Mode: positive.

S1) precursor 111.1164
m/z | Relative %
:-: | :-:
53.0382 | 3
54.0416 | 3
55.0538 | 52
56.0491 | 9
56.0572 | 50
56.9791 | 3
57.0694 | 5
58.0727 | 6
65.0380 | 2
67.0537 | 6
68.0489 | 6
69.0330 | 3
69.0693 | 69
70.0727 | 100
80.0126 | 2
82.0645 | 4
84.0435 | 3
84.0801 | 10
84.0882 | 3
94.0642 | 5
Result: Ion formula C8H15+; adduct and structure open. Some main peaks are unassigned, so the spectrum may be mixed. Eluted at 13.1 min.

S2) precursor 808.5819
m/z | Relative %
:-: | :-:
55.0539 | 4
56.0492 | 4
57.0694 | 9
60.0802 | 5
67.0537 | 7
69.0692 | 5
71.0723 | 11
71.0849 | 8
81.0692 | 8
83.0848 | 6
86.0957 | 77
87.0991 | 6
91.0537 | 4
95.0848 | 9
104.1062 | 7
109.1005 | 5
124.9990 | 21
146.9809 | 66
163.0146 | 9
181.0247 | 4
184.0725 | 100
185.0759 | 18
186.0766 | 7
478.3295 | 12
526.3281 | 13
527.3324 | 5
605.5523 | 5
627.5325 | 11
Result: Best ion formula, uncertain: C44H84NNaO8P+. Eluted at 13.1 min.
Assigned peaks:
  m/z 146.9809 C2H5NaO4P+
  m/z 109.1005 C8H13+
  m/z 104.1062 C5H14NO+
  m/z 95.0848 C7H11+
  m/z 86.0957 C5H12N+
  m/z 83.0848 C6H11+
  m/z 81.0692 C6H9+
  m/z 71.0849 C5H11+
  m/z 69.0692 C5H9+
  m/z 67.0537 C5H7+
  m/z 60.0802 C3H10N+
  m/z 57.0694 C4H9+
  m/z 56.0492 C3H6N+

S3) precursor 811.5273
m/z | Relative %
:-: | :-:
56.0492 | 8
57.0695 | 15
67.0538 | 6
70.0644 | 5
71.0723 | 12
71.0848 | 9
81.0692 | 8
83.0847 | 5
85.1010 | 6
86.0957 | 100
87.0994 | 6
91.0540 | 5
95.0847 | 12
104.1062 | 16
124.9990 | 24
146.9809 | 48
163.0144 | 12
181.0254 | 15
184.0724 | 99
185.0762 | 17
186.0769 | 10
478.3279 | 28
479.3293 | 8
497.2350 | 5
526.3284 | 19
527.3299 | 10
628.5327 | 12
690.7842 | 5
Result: Best ion formula, uncertain: C44H77NO10P+. The selected precursor is its M+1 isotope peak. Eluted at 13.1 min.

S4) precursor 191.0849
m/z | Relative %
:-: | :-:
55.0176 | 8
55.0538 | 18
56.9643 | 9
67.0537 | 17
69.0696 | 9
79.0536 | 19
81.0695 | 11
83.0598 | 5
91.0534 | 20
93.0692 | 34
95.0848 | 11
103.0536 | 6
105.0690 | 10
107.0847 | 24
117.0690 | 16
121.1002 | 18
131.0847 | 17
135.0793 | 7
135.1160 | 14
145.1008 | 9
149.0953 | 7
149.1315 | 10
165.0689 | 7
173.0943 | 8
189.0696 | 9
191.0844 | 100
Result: Best ion formula, uncertain: C15H11+. The call may need more than this one scan. Eluted at 13.0 min.

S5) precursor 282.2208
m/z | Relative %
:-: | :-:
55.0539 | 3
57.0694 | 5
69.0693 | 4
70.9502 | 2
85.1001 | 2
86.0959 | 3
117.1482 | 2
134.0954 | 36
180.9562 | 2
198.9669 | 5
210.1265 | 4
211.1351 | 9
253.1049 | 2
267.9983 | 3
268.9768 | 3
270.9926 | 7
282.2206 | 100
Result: Tentatively DBDPA, CC(C)(C)c1ccc(Nc2ccc(C(C)(C)C)cc2)cc1 (C20H27N, [M+H]+). Class: Benzene and substituted derivatives. Eluted at 13.1 min.
Assigned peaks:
  m/z 282.2206 C20H28N+ (precursor)
  m/z 210.1265 C15H16N+ (C5H12 lost)
  m/z 134.0954 C9H12N+
  m/z 86.0959 C5H12N+
  m/z 85.1001 C6H13+
  m/z 69.0693 C5H9+
  m/z 57.0694 C4H9+
  m/z 55.0539 C4H7+
Possible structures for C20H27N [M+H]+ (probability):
  DBDPA, CC(C)(C)c1ccc(Nc2ccc(C(C)(C)C)cc2)cc1, p=52%
  something else, p=48%

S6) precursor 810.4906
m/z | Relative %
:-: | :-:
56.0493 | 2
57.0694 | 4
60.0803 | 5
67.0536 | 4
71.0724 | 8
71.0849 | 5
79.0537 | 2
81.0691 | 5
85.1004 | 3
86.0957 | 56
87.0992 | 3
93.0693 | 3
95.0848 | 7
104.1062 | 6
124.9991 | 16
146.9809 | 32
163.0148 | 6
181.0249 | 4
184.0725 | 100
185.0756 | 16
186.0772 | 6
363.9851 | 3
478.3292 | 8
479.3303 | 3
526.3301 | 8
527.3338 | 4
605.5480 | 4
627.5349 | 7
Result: Small ions: 104.1062 C5H14NO+, 95.0848 C7H11+, 86.0957 C5H12N+. Eluted at 13.1 min.

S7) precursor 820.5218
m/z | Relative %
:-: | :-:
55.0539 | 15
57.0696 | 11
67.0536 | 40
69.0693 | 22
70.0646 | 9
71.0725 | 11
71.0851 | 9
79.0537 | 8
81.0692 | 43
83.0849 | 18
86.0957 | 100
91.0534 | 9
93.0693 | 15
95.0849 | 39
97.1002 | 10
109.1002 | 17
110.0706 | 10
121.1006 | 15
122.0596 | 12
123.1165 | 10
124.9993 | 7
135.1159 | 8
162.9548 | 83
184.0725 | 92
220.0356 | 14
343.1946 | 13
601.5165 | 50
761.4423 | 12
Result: Small ions: 135.1159 C10H15+, 123.1165 C9H15+, 122.0596 C7H8NO+, 121.1006 C9H13+, 110.0706 C5H8N3+, 109.1002 C8H13+, 97.1002 C7H13+, 95.0849 C7H11+, 93.0693 C7H9+, 91.0534 C7H7+, 86.0957 C5H12N+, 83.0849 C6H11+, 81.0692 C6H9+, 79.0537 C6H7+, 71.0851 C5H11+, 70.0646 C4H8N+, 69.0693 C5H9+, 67.0536 C5H7+, 57.0696 C4H9+, 55.0539 C4H7+. Eluted at 13.0 min.

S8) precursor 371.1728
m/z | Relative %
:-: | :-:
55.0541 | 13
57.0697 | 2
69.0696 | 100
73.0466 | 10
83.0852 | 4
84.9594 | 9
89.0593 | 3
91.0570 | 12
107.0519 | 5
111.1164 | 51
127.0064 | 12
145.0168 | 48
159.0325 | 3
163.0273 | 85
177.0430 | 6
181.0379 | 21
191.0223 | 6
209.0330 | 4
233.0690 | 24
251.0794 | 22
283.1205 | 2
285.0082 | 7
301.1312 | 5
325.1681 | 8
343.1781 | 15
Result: Formula candidates: C16H27N4O4S+ (89% of fragment height). Small ions: 111.1164 C8H15+, 69.0696 C5H9+, 55.0541 C4H7+. Eluted at 13.1 min.

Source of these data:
Instrument: Orbitrap Fusion Lumos
Sample: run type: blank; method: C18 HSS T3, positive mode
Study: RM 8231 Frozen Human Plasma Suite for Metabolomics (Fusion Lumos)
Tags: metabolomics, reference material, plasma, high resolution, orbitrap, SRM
